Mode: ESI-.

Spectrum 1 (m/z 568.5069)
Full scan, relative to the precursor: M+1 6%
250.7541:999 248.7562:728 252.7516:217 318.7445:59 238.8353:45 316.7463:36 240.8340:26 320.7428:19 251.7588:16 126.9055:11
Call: Reads as inorganic or metal-containing ion. Estimated probability 0.80. Retention time: 6.2 min.

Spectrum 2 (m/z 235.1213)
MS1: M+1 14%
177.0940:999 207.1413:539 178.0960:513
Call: Tentative composition C11H15N4O2-. This scan alone may not settle the call. Some main peaks are unassigned, so the spectrum may be mixed. Retention time: 6.3 min.

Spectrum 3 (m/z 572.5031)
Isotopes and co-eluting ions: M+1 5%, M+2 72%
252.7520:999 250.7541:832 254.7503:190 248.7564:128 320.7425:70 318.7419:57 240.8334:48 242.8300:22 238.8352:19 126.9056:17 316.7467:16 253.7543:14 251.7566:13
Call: Reads as inorganic or metal-containing ion. Estimated probability 0.80. Retention time: 6.2 min.

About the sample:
Sample origin: Asparagopsis taxiformis
Mass spectrometer: Bruker timsTOF
Study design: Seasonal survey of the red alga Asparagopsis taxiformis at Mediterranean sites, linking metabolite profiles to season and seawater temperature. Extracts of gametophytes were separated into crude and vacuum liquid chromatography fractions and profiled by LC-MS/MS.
Sampling year: 2022
Time: Winter
Material: gametophyte thalli
Extract: crude extract
Sample: sample source: sample
Dataset: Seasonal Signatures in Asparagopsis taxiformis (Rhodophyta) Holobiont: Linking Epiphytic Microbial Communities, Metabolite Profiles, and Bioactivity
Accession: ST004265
